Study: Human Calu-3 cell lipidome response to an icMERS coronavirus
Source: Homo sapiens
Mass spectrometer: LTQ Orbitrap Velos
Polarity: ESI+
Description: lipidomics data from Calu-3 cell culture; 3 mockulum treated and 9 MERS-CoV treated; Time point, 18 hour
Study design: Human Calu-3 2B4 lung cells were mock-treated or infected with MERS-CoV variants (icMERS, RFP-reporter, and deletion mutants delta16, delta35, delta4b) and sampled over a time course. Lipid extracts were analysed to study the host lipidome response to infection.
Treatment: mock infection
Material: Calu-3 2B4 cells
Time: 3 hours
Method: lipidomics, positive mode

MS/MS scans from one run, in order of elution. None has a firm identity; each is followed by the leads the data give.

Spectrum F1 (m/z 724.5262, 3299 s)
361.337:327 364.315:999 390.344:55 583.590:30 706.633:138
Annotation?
Ion formula C41H75NO7P+; adduct and structure open. This scan alone may not settle the call.

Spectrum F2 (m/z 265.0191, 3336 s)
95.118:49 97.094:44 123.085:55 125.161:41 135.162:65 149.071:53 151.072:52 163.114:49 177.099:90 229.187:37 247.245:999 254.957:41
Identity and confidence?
Likely inorganic or metal-containing ion. This scan alone may not settle the call. Confidence 0.78.

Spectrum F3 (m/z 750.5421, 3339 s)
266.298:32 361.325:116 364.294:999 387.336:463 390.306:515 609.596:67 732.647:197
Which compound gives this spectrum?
Best ion formula, uncertain: C43H77NO7P+. This scan alone may not settle the call.

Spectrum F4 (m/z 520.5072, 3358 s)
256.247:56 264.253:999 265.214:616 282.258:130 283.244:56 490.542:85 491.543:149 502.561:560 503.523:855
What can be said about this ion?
Best ion formula, uncertain: C34H66NO2+. This scan alone may not settle the call. Much of the strong signal is not assigned to this ion.

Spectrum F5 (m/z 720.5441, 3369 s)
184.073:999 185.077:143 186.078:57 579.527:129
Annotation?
Best ion formula, uncertain: C39H77NO8P+. The selected precursor is its M+2 isotope peak. Confidence 0.64.

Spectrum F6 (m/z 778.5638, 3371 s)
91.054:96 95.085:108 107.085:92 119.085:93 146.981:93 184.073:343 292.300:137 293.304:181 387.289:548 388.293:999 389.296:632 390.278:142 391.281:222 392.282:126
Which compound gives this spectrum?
Fragments with one fitting formula: 107.085 C8H11+, 95.085 C7H11+, 91.054 C7H7+. No confident formula. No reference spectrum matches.

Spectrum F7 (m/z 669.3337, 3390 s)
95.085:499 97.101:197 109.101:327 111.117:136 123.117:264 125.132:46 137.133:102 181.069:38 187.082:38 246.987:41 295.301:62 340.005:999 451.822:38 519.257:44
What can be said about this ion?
Fragments with one fitting formula: 137.133 C10H17+, 123.117 C9H15+, 111.117 C8H15+, 109.101 C8H13+, 97.101 C7H13+, 95.085 C7H11+. No confident formula. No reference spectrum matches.

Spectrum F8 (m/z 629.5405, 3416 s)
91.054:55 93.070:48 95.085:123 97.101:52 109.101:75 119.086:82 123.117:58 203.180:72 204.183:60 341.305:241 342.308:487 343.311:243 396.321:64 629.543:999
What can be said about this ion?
Fragments with one fitting formula: 123.117 C9H15+, 119.086 C9H11+, 109.101 C8H13+, 97.101 C7H13+, 95.085 C7H11+, 93.070 C7H9+, 91.054 C7H7+. No confident formula. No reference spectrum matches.

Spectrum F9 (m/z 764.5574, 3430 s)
183.995:47 361.290:81[C27H37+] 378.279:999[C26H36NO+] 387.304:441[C29H39+] 404.309:360 623.573:60 746.618:181
Annotation?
Ion formula C44H79NO7P+; adduct and structure open. Likely class: Glycerophospholipids. This scan alone may not settle the call. Confidence 0.98.

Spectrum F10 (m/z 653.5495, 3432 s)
142.993:101 157.064:96[C11H9O+] 159.039:125 171.065:127[C8H11O4+] 173.028:128 185.077:95 187.117:93 199.031:158 201.063:111 213.103:111 267.259:117 341.284:326[C24H37O+] 367.336:999[C27H43+] 369.298:312
Annotation?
Best ion formula, uncertain: C43H73O4+. Confidence 0.55.

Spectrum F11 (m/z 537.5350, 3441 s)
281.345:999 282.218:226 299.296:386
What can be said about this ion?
Best ion formula, uncertain: C34H69N2O2+. This scan alone may not settle the call. Much of the strong signal is not assigned to this ion.

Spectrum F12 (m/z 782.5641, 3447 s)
146.982:239[C2H5NaO4P+] 184.073:999 341.305:119[C21H41O3+] 577.519:117 599.501:188[C37H68NaO4+] 627.534:139 641.550:46[C40H74NaO4+] 723.493:64[C39H73NaO8P+]
Which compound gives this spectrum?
Best ion formula, uncertain: C42H82NNaO8P+. Confidence 0.64.

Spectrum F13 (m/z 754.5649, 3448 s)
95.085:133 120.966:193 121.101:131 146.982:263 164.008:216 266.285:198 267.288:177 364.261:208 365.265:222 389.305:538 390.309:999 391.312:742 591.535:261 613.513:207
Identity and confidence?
Fragments with one fitting formula: 121.101 C9H13+, 95.085 C7H11+. No confident formula. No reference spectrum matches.

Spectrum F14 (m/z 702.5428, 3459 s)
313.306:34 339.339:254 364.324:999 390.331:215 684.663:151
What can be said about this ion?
Ion formula C39H77NO7P+; adduct and structure open. This scan alone may not settle the call.

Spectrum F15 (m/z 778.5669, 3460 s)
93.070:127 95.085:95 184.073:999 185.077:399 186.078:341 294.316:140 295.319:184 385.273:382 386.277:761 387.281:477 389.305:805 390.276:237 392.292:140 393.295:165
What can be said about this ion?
Fragments with one fitting formula: 95.085 C7H11+, 93.070 C7H9+. No confident formula. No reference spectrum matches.

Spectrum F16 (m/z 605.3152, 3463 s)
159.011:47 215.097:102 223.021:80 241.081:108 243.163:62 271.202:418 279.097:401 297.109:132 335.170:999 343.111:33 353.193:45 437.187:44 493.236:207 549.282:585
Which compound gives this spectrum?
Ion formula C33H51O6P2+; adduct and structure open. This scan alone may not settle the call.

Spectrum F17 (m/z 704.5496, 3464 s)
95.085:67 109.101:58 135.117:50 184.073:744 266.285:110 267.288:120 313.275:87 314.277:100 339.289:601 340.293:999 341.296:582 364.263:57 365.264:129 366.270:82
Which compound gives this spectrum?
Best ion formula, uncertain: C39H77NO7P+. The selected precursor is its M+2 isotope peak. Confidence 0.80.

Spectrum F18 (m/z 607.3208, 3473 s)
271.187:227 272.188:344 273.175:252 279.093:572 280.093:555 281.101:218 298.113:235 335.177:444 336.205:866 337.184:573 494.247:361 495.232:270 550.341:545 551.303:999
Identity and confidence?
Best ion formula, uncertain: C33H51O6P2+. The selected precursor is its M+2 isotope peak.

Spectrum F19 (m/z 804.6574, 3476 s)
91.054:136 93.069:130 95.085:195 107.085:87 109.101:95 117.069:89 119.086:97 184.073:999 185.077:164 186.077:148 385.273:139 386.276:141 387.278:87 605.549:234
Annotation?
Fragments with one fitting formula: 119.086 C9H11+, 117.069 C9H9+, 109.101 C8H13+, 107.085 C8H11+, 95.085 C7H11+, 93.069 C7H9+, 91.054 C7H7+. No confident formula. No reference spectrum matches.

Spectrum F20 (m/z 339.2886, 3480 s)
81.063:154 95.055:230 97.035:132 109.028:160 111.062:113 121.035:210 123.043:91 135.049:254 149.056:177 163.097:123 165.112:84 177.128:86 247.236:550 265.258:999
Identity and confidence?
Ion formula C21H39O3+; adduct and structure open. This scan alone may not settle the call. Much of the strong signal is not assigned to this ion.

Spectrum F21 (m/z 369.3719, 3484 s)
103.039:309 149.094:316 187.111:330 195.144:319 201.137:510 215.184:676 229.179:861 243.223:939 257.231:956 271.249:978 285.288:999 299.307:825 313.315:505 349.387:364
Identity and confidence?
Best ion formula, uncertain: C24H49O2+. This scan alone may not settle the call. Much of the strong signal is not assigned to this ion.

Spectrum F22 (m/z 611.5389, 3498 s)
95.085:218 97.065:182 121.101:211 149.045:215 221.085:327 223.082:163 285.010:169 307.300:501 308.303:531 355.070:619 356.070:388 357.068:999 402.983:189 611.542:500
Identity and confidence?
Fragments with one fitting formula: 121.101 C9H13+, 97.065 C6H9O+, 95.085 C7H11+. No confident formula. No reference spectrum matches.

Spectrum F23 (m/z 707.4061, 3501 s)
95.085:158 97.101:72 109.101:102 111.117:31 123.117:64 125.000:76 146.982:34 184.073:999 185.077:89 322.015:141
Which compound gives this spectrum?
Fragments with one fitting formula: 123.117 C9H15+, 109.101 C8H13+, 97.101 C7H13+, 95.085 C7H11+. No confident formula. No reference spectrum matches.

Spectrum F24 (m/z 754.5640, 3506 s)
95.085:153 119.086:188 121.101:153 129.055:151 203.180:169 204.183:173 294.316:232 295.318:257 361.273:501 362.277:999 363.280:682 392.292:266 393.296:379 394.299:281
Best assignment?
Fragments with one fitting formula: 129.055 C6H9O3+, 121.101 C9H13+, 119.086 C9H11+, 95.085 C7H11+. No confident formula. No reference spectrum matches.

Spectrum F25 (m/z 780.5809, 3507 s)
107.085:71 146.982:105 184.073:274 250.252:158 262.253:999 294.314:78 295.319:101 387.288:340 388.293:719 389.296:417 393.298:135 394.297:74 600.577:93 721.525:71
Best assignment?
Best ion formula, uncertain: C45H81NO7P+. The selected precursor is its M+2 isotope peak. Confidence 0.80.

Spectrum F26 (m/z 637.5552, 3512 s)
91.054:101[C7H7+] 93.070:208[C7H9+] 95.085:329[C7H11+] 97.065:167[C6H9O+] 97.101:117[C7H13+] 107.085:184[C8H11+] 109.101:206[C8H13+] 119.085:88[C9H11+] 121.101:307[C9H13+] 135.117:196[C10H15+] 307.299:999[C21H39O+] 581.242:139 619.543:99[C43H71O2+] 637.556:474[C43H73O3+ precursor]
Which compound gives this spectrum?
Best ion formula, uncertain: C43H73O3+.

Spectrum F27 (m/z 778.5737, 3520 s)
387.333:393 392.331:999[C28H42N+] 418.341:55 637.607:57 760.638:134
Which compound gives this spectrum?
Ion formula C45H81NO7P+; adduct and structure open. Likely class: Glycerophospholipids. This scan alone may not settle the call. Confidence 0.97.

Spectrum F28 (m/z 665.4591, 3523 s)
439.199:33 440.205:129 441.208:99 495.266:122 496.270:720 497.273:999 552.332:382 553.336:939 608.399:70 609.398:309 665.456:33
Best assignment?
Best ion formula, uncertain: C42H64O4P+. The selected precursor is its M+2 isotope peak.

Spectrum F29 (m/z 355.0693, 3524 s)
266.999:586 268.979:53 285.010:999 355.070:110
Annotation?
Likely siloxane background ion. Confidence 0.95.
